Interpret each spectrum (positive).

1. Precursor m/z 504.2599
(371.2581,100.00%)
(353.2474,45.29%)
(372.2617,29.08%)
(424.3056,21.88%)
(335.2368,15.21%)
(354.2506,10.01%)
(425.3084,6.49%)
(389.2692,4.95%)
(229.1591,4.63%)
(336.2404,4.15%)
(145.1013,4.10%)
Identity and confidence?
Best ion formula, uncertain: C24H42NO8S+. Eluted at 3.9 min.

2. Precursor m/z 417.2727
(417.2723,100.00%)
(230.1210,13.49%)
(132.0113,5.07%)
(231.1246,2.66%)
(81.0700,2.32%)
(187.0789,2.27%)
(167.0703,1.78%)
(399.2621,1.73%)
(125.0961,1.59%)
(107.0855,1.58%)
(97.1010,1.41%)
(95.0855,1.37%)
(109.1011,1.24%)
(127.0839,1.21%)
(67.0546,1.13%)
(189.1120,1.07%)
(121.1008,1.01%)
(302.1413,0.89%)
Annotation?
Best ion formula, uncertain: C22H38N2NaO4+. This ion alone may not settle the call. Eluted at 3.9 min.

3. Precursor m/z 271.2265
(69.0702,100.00%) (C5H9+)
(95.0855,89.40%) (C7H11+ (C9H20O3 lost))
(81.0700,86.96%) (C6H9+ (C10H22O3 lost))
(97.1012,84.72%) (C7H13+ (C9H18O3 lost))
(83.0856,84.28%) (C6H11+ (C10H20O3 lost))
(135.1167,62.26%) (C10H15+ (C6H16O3 lost))
(121.1011,58.11%)
(217.1953,57.67%) (C16H25+ (3 H2O lost))
(109.1012,45.78%) (C8H13+ (C8H18O3 lost))
(55.0547,44.43%) (C4H7+)
(133.1011,43.58%) (C10H13+ (C6H18O3 lost))
(235.2046,39.01%) (C16H27O+ (2 H2O lost))
(161.1325,38.92%)
(67.0546,38.38%) (C5H7+)
(147.1165,36.01%) (C11H15+ (C5H16O3 lost))
(111.1168,34.35%) (C8H15+ (C8H16O3 lost))
(107.0856,31.35%) (C8H11+ (C8H20O3 lost))
(119.0856,27.47%) (C9H11+ (C7H20O3 lost))
What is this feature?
Ion formula C16H31O3+; adduct and structure open. Likely class: Fatty Acyls. Eluted at 3.9 min.

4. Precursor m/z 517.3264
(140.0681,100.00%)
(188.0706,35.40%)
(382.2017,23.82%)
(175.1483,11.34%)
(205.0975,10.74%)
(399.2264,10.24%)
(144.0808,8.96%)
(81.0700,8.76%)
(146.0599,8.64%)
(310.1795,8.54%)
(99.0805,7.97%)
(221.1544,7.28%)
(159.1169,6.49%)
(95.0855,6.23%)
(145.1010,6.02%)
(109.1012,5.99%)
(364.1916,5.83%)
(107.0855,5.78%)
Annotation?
Best ion formula, uncertain: C29H45N2O6+. A better scan would help confirm this. Some main peaks are unassigned, so the spectrum may be mixed. Eluted at 3.9 min.

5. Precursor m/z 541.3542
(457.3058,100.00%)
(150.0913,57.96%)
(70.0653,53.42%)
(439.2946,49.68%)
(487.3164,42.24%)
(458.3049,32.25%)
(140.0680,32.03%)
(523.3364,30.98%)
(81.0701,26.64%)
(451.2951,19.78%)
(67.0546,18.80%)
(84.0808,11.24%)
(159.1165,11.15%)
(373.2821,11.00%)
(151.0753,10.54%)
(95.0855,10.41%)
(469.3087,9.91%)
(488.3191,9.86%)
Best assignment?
Small ions: 159.1165 C12H15+, 95.0855 C7H11+, 84.0808 C5H10N+, 81.0701 C6H9+, 70.0653 C4H8N+, 67.0546 C5H7+. No confident formula. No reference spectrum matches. Eluted at 3.9 min.

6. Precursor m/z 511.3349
(457.3064,100.00%) (C27H41N2O4+ (3 H2O lost))
(413.2659,91.89%)
(150.0914,77.05%) (C9H12NO+)
(439.2958,53.91%) (C27H39N2O3+ (H8O4 lost))
(458.3092,29.30%)
(414.2693,29.15%)
(81.0701,27.69%) (C6H9+)
(440.2984,25.02%)
(95.0854,22.64%) (C7H11+)
(118.0863,20.63%) (C5H12NO2+)
(511.3362,19.81%) (precursor)
(140.0681,18.84%)
(72.0812,13.99%) (C4H10N+)
(70.0654,8.98%) (C4H8N+)
(412.2541,8.55%)
(67.0546,8.34%) (C5H7+)
(121.1011,8.32%)
(119.0853,7.16%) (C9H11+)
Annotation?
Best ion formula, uncertain: C27H47N2O7+. A better scan would help confirm this. Eluted at 3.9 min.

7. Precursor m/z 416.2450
(230.1209,100.00%) (C11H20NO2S+ (C10H18O3 lost))
(132.0112,38.99%) (C4H6NO2S+)
(302.1433,26.46%) (C14H24NO4S+ (C7H14O lost))
(416.2463,24.76%) (precursor)
(187.0786,21.14%) (C9H15O2S+)
(81.0700,19.21%) (C6H9+)
(216.1055,15.65%) (C10H18NO2S+)
(120.0657,14.98%) (C4H10NO3+)
(95.0855,14.93%) (C7H11+)
(231.1241,13.68%)
(167.0708,13.60%) (C9H11O3+)
(102.0551,12.83%) (C4H8NO2+)
(93.0699,11.66%) (C7H9+)
(121.1013,11.29%)
(109.1010,10.99%) (C8H13+)
(301.1287,10.71%)
(371.2099,10.26%)
(74.0602,9.30%) (C3H8NO+)
What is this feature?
Best ion formula, uncertain: C21H38NO5S+. A better scan would help confirm this. Eluted at 3.9 min.

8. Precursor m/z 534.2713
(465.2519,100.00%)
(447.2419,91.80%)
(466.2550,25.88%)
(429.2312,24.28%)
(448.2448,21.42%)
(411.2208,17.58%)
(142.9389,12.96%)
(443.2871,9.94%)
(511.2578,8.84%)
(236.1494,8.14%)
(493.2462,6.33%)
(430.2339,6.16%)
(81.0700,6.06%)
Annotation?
Small ions: 81.0700 C6H9+. Formula candidates: C25H44NO9S+ 0.10. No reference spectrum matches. Eluted at 3.9 min.

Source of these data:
Source: Mus musculus
MS platform: Q Exactive
This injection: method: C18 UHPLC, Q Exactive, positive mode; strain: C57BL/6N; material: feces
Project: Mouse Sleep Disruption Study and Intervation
